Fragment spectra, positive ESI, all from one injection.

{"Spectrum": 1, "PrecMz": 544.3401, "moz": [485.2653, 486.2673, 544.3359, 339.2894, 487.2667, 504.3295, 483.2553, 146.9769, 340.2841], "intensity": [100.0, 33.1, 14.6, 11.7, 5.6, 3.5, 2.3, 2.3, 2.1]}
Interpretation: A weak lead: LPC 18:1, C26H52NO7P, [M+Na]+. Confidence 0.56. Observed at 198 s.
Fragment ions: m/z 485.2653 C23H43NaO7P+ loss of C3H9N | m/z 544.3359 C26H52NNaO7P+ precursor

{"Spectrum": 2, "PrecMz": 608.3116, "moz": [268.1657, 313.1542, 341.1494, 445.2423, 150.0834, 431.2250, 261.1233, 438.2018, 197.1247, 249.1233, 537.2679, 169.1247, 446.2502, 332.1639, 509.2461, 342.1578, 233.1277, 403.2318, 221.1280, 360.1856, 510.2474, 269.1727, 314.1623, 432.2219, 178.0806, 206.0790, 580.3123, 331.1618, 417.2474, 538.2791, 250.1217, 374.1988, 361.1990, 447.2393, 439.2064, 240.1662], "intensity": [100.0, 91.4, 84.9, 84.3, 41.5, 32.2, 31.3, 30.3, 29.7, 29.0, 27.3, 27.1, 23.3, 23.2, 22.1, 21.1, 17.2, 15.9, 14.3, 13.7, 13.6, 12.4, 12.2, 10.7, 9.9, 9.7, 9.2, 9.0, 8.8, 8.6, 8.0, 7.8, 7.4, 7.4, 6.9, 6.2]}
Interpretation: Best ion formula, uncertain: C32H42N5O7+. Confidence 0.52. Observed at 136 s.
Fragment ions: m/z 178.0806 C5H12N3O4+ | m/z 197.1247 C5H17N4O4+ | m/z 221.1280 C12H17N2O2+ | m/z 233.1277 C13H17N2O2+ | m/z 240.1662 C7H22N5O4+ | m/z 249.1233 C13H17N2O3+ | m/z 250.1217 C17H16NO+ | m/z 261.1233 C14H17N2O3+ | m/z 268.1657 C13H22N3O3+ | m/z 403.2318 C21H31N4O4+ | m/z 537.2679 C29H37N4O6+ loss of C3H5NO | m/z 580.3123 C31H42N5O6+ loss of CO

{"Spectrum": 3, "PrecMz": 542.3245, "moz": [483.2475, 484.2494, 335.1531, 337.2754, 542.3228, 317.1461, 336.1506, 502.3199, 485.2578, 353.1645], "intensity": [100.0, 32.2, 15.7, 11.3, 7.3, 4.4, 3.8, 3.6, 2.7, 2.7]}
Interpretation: Ion C26H50NNaO7P+, likely [M+Na]+ of C26H50NO7P; structure open. Class: Glycerophospholipids. Confidence 0.92. Observed at 190 s.
Fragment ions: m/z 483.2475 C23H41NaO7P+ loss of C3H9N | m/z 542.3228 C26H50NNaO7P+ precursor

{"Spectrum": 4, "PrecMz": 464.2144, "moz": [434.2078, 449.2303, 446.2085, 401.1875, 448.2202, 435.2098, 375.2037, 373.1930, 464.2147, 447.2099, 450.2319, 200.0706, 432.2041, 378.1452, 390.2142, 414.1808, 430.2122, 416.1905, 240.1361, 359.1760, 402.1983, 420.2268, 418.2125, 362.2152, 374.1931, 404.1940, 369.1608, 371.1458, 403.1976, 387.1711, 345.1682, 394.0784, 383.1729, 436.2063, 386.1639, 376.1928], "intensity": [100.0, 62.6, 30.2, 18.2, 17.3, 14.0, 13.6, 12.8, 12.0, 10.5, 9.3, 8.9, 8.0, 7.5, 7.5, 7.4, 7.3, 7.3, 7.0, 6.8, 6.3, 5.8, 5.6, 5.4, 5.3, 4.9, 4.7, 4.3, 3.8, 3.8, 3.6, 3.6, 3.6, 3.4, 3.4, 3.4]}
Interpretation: Ion C26H30N3O5+, likely [M+H]+ of C26H29N3O5; structure open. This scan alone may not settle the call. Confidence 0.91. Observed at 154 s.
Fragment ions: m/z 200.0706 C12H10NO2+ | m/z 359.1760 C23H23N2O2+ loss of C3H7NO3 | m/z 362.2152 C24H28NO2+ loss of C2H2N2O3 | m/z 369.1608 C24H21N2O2+ loss of C2H9NO3 | m/z 373.1930 C24H25N2O2+ loss of C2H5NO3 | m/z 401.1875 C25H25N2O3+ loss of CH5NO2 | m/z 404.1940 C24H26N3O3+ loss of C2H4O2 | m/z 414.1808 C25H24N3O3+ loss of CH6O2 | m/z 418.2125 C25H28N3O3+ loss of CH2O2 | m/z 420.2268 C25H30N3O3+ loss of CO2 | m/z 434.2078 C25H28N3O4+ loss of CH2O | m/z 446.2085 C26H28N3O4+ loss of H2O | m/z 464.2147 C26H30N3O5+ precursor

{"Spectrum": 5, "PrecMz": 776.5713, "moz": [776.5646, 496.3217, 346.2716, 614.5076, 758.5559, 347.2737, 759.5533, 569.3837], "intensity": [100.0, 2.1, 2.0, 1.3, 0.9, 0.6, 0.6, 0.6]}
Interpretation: Best ion formula, uncertain: C43H79NNaO9+. Confidence 0.51. Observed at 361 s.
Fragment ions: m/z 614.5076 C37H69NNaO4+ loss of C6H10O5 | m/z 758.5559 C43H77NNaO8+ loss of H2O | m/z 776.5646 C43H79NNaO9+ precursor

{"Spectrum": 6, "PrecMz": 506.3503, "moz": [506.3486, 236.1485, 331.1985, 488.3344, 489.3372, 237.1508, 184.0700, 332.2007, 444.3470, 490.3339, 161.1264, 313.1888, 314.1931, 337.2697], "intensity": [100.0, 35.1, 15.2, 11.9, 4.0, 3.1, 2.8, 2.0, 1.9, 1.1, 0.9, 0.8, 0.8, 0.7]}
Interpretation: Probably LDGTS 19:5, C29H47NO6, as [M+H]+. Confidence 0.76. Observed at 190 s.
Fragment ions: m/z 236.1485 C10H22NO5+ | m/z 444.3470 C28H46NO3+ loss of CH2O3 | m/z 488.3344 C29H46NO5+ loss of H2O | m/z 506.3486 C29H48NO6+ precursor

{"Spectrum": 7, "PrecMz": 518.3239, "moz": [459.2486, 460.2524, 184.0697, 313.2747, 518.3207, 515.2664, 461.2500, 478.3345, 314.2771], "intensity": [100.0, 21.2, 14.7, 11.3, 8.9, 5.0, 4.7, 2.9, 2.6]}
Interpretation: A weak lead: LPC 16:0, C24H50NO7P, [M+Na]+. Confidence 0.58. Observed at 194 s.
Fragment ions: m/z 313.2747 C19H37O3+ | m/z 459.2486 C21H41NaO7P+ loss of C3H9N | m/z 518.3207 C24H50NNaO7P+ precursor

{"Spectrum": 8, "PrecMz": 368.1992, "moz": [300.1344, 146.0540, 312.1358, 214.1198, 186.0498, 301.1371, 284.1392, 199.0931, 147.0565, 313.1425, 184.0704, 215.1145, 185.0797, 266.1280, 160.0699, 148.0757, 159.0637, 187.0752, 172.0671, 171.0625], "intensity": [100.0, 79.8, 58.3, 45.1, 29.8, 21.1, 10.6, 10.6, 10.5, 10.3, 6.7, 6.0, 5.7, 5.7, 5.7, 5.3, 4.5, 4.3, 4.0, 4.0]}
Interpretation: Best ion formula, uncertain: C21H26N3O3+. Confidence 0.56. Observed at 142 s.
Fragment ions: m/z 148.0757 C9H10NO+ | m/z 160.0699 C5H10N3O3+ | m/z 184.0704 C7H10N3O3+ loss of C14H16 | m/z 187.0752 C12H11O2+ loss of C9H15N3O | m/z 214.1198 C9H16N3O3+ loss of C12H10 | m/z 266.1280 C16H16N3O+ loss of C5H10O2 | m/z 284.1392 C16H18N3O2+ loss of C5H8O | m/z 300.1344 C16H18N3O3+ loss of C5H8 | m/z 312.1358 C17H18N3O3+ loss of C4H8

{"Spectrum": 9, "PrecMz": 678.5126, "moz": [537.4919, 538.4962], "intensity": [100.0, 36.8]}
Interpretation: Ion formula C36H73NO8P+; adduct and structure open. Class: Glycerophospholipids. Confidence 0.97. Observed at 241 s.
Fragment ions: m/z 537.4919 C34H65O4+ loss of C2H8NO4P

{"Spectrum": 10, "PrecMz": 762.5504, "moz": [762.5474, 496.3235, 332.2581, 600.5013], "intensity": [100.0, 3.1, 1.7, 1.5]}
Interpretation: A weak lead: HexCer 36:3;O3, C42H77NO9, [M+Na]+. Confidence 0.64. Observed at 342 s.

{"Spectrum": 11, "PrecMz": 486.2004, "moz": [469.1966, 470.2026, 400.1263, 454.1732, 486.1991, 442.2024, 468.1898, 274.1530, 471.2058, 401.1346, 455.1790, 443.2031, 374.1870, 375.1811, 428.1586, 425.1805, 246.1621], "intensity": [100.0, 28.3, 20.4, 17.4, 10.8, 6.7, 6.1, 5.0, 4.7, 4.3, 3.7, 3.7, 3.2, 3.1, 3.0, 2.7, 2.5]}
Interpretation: Best ion formula, uncertain: C26H29N3NaO5+. Confidence 0.77. Observed at 158 s.
Fragment ions: m/z 454.1732 C25H25N3NaO4+ loss of CH4O | m/z 468.1898 C26H27N3NaO4+ loss of H2O | m/z 486.1991 C26H29N3NaO5+ precursor
Candidates for C26H29N3O5 [M+Na]+, with the chance of each: Notoamide U, CC1(C)C=Cc2c(ccc3c2[N+]([O-])=C2C3(O)CC34NC(=O)C5(CCCN5C3=O)CC4C2(C)C)O1 (13%) | Notoamide A, CC1(C)C=Cc2c(ccc3c2N(O)C(=O)C32CC34N=C(O)C5(CCCN5C3=O)CC4C2(C)C)O1 (6%) | something else (81%)

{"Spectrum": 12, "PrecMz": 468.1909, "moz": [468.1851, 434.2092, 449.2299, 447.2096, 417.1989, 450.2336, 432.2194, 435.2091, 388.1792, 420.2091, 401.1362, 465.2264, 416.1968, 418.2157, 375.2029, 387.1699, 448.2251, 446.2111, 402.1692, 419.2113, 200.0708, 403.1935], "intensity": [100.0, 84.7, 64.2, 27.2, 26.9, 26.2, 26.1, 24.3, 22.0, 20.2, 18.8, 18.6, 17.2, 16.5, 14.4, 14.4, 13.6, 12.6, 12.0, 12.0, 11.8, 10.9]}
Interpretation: Ion formula C26H27N3NaO4+; adduct and structure open. Another ion of the same compound would help confirm this. Much of the strong signal is not assigned to this ion. Observed at 157 s.

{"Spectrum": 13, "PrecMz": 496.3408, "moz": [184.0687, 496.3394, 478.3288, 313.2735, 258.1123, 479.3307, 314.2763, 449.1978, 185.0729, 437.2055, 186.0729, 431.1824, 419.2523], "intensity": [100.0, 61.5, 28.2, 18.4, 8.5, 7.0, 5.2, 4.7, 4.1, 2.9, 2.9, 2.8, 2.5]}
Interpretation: Ion formula C24H51NO7P+; adduct and structure open. Observed at 193 s.

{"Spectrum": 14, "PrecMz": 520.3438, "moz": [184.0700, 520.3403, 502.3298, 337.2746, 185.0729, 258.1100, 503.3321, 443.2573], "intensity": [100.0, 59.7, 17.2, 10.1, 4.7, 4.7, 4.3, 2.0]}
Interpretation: Ion formula C26H51NO7P+; adduct and structure open. Observed at 188 s.

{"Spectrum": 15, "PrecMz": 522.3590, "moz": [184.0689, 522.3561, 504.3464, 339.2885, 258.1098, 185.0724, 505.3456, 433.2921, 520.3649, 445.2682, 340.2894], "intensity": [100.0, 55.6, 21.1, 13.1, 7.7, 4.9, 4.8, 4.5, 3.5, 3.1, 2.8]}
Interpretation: Ion formula C26H53NO7P+; adduct and structure open. Observed at 198 s.

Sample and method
Source given for the study: Actinobacterial Strains
Acquired on: Bruker micrOTOF-QIII
Preparation in this study: Bacterial strain extracts analysed by LC-MS on a Bruker micrOTOF-QIII.
Method: Bruker micrOTOF-QIII
Strain: CNB427
Dataset: Extracts and Metadata of 1000 Marine Actinobacterial Strains
Repository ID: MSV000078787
